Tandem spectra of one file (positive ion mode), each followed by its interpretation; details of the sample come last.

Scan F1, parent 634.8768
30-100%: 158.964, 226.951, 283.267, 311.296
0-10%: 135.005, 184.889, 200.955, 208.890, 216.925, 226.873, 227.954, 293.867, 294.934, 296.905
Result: Reads as inorganic or metal-containing ion. Retention 9.3 min.

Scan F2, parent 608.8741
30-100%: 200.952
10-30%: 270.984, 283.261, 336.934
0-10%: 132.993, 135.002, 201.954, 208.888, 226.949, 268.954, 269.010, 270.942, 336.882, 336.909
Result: Reads as inorganic or metal-containing ion. Retention 9.3 min.

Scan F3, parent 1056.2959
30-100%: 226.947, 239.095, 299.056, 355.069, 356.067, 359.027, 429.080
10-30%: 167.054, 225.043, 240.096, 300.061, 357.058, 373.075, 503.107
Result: Reads as siloxane background ion. Retention 9.4 min.

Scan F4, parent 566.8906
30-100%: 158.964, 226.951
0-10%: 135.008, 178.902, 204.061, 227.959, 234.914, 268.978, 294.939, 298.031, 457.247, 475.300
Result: Reads as inorganic or metal-containing ion. Retention 9.4 min.

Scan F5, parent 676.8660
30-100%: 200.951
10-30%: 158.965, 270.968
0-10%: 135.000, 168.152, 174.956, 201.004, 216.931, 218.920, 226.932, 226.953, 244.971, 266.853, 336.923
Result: Reads as inorganic or metal-containing ion. Retention 9.4 min.

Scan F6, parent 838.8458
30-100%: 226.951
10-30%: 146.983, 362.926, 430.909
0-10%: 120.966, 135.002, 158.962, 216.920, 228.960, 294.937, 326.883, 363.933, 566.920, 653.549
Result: Reads as salt cluster ion (C12H8O20F6Na11+). Retention 9.6 min.

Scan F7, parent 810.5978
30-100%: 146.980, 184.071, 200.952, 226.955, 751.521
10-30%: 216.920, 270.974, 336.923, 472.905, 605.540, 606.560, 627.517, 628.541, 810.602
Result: Tentative composition C46H85NO8P+. Retention 9.7 min.

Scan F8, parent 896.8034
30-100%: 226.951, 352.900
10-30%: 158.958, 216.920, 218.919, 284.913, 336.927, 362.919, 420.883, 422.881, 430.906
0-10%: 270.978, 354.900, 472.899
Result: Reads as salt cluster ion (C12H12O24ClNa14+). Retention 9.7 min.

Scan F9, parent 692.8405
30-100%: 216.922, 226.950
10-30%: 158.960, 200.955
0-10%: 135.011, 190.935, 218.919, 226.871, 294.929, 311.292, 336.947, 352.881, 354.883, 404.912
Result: Reads as inorganic or metal-containing ion. Retention 9.7 min.

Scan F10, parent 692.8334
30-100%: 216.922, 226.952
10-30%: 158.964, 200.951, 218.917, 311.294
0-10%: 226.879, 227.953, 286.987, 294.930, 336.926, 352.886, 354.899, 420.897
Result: Reads as inorganic or metal-containing ion. Retention 9.8 min.

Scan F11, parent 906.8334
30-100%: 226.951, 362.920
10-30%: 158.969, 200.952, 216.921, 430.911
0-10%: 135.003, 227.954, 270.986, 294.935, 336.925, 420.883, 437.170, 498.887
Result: Reads as salt cluster ion (C13H9O22F6Na12+). This scan alone may not settle the call. Retention 9.8 min.

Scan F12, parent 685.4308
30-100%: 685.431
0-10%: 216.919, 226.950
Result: Ion formula C42H63NaO4P+; adduct and structure open. Another ion of the same compound would help confirm this. Retention 9.8 min.

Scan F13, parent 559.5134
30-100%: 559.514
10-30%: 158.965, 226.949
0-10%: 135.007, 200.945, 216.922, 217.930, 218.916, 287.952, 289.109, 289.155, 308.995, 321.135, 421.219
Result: Reads as inorganic or metal-containing ion. Retention 9.8 min.

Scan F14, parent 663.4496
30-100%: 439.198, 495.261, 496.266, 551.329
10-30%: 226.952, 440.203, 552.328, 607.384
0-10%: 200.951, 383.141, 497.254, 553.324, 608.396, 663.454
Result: Ion C42H64O4P+, likely [M+H]+ of C42H63O4P; structure open. This scan alone may not settle the call. Retention 9.9 min.
Peak formulas, by exact mass: 383.141 C22H24O4P+; 495.261 C30H40O4P+ loss of C12H24; 551.329 C34H48O4P+ loss of C8H16; 663.454 precursor
Possible structures for C42H63O4P [M+H]+ (probability): Tris(2,4-di-tert-butylphenyl)phosphate, CC(C)(C)c1ccc(OP(=O)(Oc2ccc(C(C)(C)C)cc2C(C)(C)C)Oc2ccc(C(C)(C)C)cc2C(C)(C)C)c(C(C)(C)C)c1 0.33; tris(2,5-ditert-butylphenyl) phosphate, CC(C)(C)c1ccc(C(C)(C)C)c(OP(=O)(Oc2cc(C(C)(C)C)ccc2C(C)(C)C)Oc2cc(C(C)(C)C)ccc2C(C)(C)C)c1 0.05; tris(2,6-ditert-butylphenyl) phosphate, CC(C)(C)c1cccc(C(C)(C)C)c1OP(=O)(Oc1c(C(C)(C)C)cccc1C(C)(C)C)Oc1c(C(C)(C)C)cccc1C(C)(C)C 0.05; tris(2,3-ditert-butylphenyl) phosphate, CC(C)(C)c1cccc(OP(=O)(Oc2cccc(C(C)(C)C)c2C(C)(C)C)Oc2cccc(C(C)(C)C)c2C(C)(C)C)c1C(C)(C)C 0.04; other 0.53

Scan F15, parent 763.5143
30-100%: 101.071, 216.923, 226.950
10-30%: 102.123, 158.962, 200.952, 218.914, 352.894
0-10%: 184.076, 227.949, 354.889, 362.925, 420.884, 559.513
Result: Tentative composition C43H73NO8P+. What was isolated is the M+1 isotope of that ion. Retention 9.9 min.

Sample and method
MS platform: maXis
Sample: method: positive mode LC-MS/MS, maXis; run type: blank
Title: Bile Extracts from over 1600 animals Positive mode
Tags: Bile Acids, Animals, Bile Salts
Repository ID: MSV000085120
